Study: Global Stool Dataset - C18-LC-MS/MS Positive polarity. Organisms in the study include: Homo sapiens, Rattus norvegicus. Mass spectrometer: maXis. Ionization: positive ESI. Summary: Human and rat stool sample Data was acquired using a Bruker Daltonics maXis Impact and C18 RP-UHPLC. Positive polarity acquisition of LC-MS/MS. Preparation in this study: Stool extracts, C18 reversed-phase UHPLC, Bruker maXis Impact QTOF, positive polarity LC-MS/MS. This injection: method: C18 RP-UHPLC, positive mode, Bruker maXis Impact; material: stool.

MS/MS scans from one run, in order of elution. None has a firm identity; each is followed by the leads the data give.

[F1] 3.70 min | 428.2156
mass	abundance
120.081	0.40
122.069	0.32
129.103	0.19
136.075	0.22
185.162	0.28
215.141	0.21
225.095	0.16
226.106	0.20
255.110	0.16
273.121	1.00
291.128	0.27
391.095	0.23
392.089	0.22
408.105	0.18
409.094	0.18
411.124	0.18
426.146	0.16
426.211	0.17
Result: Composition C23H30N3O5+; not identified further. This scan alone may not settle the call.
Peak formulas, by exact mass: 273.121: C15H17N2O3+ | 226.106: C11H16NO4+ | 136.075: C8H10NO+ | 129.103: C6H13N2O+ | 120.081: C8H10N+

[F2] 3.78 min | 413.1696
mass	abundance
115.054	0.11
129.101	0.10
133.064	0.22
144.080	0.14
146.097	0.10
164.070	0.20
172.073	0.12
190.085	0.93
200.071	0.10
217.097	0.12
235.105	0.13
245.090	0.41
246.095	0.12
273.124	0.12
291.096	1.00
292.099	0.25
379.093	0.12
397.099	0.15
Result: C22H25N2O6+; most likely C22H24N2O6 as [M+H]+. No structure assigned. Class: Carboxylic acids and derivatives.
Peak formulas, by exact mass: 291.096: C14H15N2O5+ | 273.124: C15H17N2O3+ | 245.090: C13H13N2O3+ | 217.097: C12H13N2O2+ | 200.071: C12H10NO2+ | 190.085: C11H12NO2+ | 164.070: C9H10NO2+ | 146.097: C10H12N+ | 144.080: C10H10N+ | 133.064: C9H9O+ | 129.101: C6H13N2O+ | 115.054: C9H7+
Ranked candidates for C22H24N2O6 [M+H]+: O=C(O)CN1C(=O)C(NC(CC(O)c2ccccc2)C(=O)O)CCc2ccccc21 (in silico) (0.21) | none of these (0.79)

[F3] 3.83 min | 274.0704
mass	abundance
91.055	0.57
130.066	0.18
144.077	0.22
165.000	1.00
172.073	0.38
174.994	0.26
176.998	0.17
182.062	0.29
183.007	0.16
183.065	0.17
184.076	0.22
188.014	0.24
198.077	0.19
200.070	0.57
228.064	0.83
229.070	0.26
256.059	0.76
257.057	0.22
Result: Best ion formula, uncertain: C14H12NO5+.

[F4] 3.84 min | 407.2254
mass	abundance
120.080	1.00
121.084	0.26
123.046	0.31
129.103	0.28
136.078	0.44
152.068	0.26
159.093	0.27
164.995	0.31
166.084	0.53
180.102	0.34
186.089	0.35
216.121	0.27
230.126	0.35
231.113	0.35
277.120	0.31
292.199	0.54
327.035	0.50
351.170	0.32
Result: Best ion formula, uncertain: C20H31N4O5+. This scan alone may not settle the call.
Peak formulas, by exact mass: 231.113: C13H15N2O2+ | 180.102: C10H14NO2+ | 129.103: C6H13N2O+ | 120.080: C8H10N+
Ranked candidates for C20H30N4O5 [M+H]+: CC(NC(=O)C(C)NC(=O)C(N)C(C)C)C(=O)NC(Cc1ccccc1)C(=O)O (0.10) | CC(N)C(=O)NC(C(=O)NC(C)C(=O)NC(Cc1ccccc1)C(=O)O)C(C)C (0.06) | none of these (0.84)

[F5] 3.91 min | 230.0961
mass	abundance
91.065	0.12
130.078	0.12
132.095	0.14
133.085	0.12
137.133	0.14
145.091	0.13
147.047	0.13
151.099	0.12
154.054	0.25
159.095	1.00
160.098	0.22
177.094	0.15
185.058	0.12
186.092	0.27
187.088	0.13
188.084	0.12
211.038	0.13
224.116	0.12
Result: Precursor loses C2H2O to 188.084. Small ions: 137.133 C10H17+. Formula: undetermined. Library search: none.

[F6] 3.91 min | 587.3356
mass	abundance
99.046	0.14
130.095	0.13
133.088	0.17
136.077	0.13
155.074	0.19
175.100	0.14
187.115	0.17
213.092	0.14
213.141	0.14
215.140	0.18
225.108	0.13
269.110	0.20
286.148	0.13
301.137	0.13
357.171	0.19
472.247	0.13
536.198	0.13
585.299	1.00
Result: Best ion formula, uncertain: C26H47N6O9+. This scan alone may not settle the call.
Peak formulas, by exact mass: 472.247: C25H34N3O6+ | 357.171: C10H25N6O8+ | 269.110: C7H17N4O7+ | 215.140: C10H19N2O3+

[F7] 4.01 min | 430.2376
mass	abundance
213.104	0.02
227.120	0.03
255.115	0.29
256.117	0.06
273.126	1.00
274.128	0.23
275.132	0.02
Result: C23H32N3O5+; most likely C23H31N3O5 as [M+H]+. No structure assigned.
Peak formulas, by exact mass: 273.126: C20H17O+ | 255.115: C20H15+

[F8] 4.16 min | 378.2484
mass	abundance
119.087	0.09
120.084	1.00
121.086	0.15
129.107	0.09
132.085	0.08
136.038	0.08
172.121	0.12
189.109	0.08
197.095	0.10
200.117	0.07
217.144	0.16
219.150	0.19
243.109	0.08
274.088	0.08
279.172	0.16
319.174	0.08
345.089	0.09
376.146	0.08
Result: Best ion formula, uncertain: C22H36NO2S+. This scan alone may not settle the call.
Peak formulas, by exact mass: 319.174: C19H27O2S+ (C3H9N lost) | 197.095: C14H13O+ | 136.038: C7H6NO2+ | 120.084: C5H14NS+
Ranked candidates for C22H35NO2S [M+H]+: 3-phenyl-2-(tridecanethioylamino)propanoic acid, CCCCCCCCCCCCC(=S)NC(Cc1ccccc1)C(=O)O (0.24) | none of these (0.76)

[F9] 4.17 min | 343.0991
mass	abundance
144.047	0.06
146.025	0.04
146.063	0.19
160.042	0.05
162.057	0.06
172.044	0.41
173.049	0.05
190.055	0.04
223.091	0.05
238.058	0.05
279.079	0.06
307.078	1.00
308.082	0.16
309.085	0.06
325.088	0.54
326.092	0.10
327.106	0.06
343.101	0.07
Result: Precursor loses H2O to 325.088, 2 H2O to 307.078. Formula: undetermined. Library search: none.

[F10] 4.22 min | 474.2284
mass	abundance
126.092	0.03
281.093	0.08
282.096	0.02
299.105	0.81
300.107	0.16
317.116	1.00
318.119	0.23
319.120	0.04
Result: Best ion formula, uncertain: C24H32N3O7+.
Peak formulas, by exact mass: 317.116: C21H17O3+ | 299.105: C21H15O2+ | 281.093: C16H13N2O3+

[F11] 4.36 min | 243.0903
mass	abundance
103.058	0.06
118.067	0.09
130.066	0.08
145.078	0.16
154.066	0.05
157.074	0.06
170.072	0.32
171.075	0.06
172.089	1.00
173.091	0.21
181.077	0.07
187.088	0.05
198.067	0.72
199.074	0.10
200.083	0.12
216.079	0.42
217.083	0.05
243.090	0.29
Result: Precursor loses HCN to 216.079, HNCO to 200.083, CH3NO to 198.067. Tentative formulas, best first: C9H15N4O2S+ (score 0.10, explains 63%). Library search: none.

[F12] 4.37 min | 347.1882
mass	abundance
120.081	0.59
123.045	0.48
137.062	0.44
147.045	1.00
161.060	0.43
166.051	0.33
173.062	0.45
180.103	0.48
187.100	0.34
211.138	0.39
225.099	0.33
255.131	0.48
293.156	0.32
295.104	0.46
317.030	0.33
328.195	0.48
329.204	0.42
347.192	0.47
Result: Precursor loses 3 H2O to 293.156. Small ions: 120.081 C8H10N+. Formula: undetermined. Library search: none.

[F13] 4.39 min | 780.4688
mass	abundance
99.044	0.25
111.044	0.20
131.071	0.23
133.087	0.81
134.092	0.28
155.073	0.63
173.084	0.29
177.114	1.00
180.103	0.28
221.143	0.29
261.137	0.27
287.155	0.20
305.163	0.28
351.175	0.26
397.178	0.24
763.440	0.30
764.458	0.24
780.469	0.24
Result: Precursor loses NH3 to 763.440. Formula: undetermined. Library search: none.

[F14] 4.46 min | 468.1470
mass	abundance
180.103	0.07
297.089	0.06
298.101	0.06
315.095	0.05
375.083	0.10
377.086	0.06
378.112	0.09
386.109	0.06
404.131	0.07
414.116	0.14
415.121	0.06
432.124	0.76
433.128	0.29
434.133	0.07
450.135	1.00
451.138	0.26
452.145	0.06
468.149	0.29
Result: Precursor loses H2O to 450.135, 2 H2O to 432.124, 3 H2O to 414.116. Tentative formulas, best first: C23H25F3NO4S+ (score 0.18, explains 97%). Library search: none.

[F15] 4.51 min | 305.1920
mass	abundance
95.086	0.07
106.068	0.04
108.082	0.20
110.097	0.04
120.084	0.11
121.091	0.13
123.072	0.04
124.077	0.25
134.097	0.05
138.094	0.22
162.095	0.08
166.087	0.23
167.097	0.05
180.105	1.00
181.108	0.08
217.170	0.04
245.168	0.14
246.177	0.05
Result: Small ions: 95.086 C7H11+. Formula: undetermined. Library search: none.

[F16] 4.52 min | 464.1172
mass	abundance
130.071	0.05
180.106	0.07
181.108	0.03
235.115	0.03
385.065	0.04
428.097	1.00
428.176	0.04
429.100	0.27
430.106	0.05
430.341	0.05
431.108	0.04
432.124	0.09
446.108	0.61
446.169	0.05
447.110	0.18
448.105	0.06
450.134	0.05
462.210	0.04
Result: Precursor loses H2O to 446.108, 2 H2O to 428.097. Formula: undetermined. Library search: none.

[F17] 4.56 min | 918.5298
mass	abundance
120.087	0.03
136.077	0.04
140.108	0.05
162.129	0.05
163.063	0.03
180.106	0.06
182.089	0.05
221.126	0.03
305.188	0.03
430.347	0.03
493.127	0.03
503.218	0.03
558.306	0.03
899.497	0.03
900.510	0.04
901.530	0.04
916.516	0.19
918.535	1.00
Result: Small ions: 162.129 C11H16N+. Formula: undetermined. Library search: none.

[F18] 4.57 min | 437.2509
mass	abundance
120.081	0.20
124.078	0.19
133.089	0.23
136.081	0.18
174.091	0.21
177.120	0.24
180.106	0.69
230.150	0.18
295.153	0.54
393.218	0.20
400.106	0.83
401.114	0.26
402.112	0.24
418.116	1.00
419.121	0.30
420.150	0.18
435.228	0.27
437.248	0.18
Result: Small ions: 120.081 C8H10N+. Formula: undetermined. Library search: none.

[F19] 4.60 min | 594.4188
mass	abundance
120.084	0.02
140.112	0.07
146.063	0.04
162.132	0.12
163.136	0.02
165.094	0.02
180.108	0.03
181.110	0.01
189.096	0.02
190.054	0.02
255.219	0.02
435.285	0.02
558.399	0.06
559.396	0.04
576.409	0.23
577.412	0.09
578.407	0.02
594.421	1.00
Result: Precursor loses H2O to 576.409, 2 H2O to 558.399. Formula: undetermined. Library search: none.

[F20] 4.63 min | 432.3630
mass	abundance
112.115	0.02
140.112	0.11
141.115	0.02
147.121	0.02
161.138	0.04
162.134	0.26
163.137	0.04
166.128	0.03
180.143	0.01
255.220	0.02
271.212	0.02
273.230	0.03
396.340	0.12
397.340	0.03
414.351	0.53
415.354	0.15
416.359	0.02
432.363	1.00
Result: Precursor loses H2O to 414.351, 2 H2O to 396.340. Formula: undetermined. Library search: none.

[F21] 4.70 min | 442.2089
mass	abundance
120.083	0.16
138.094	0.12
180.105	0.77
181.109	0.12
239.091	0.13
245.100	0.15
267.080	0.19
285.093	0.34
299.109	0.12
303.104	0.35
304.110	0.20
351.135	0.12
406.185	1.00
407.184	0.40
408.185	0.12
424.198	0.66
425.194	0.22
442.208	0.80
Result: Best ion formula, uncertain: C25H29N3NaO3+. This spectrum alone may not be enough to confirm it.

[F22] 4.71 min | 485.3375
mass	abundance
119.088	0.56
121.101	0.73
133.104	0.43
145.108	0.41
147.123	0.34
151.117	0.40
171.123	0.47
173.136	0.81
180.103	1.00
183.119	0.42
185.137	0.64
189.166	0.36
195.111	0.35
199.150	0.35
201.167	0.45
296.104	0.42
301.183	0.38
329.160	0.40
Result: Small ions: 147.123 C5H15N4O+, 121.101 C9H13+. Formula: undetermined. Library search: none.

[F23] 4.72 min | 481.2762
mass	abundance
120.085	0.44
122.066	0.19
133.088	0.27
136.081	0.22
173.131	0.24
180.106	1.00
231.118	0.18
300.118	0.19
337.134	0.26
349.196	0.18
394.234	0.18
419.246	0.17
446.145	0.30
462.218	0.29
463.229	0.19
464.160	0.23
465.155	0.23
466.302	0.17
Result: Formula: undetermined. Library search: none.

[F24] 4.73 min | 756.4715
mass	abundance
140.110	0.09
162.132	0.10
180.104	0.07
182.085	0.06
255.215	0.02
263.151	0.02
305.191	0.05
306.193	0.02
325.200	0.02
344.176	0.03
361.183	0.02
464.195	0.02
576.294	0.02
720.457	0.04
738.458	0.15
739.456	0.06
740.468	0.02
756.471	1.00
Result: Precursor loses H2O to 738.458. Formula: undetermined. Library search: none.

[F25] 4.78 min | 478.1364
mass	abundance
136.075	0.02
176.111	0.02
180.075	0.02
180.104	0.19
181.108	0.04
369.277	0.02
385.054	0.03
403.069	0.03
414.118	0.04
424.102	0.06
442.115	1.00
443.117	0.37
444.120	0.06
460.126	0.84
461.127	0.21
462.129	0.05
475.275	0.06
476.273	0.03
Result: Precursor loses H2O to 460.126, 2 H2O to 442.115. Formula: undetermined. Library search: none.
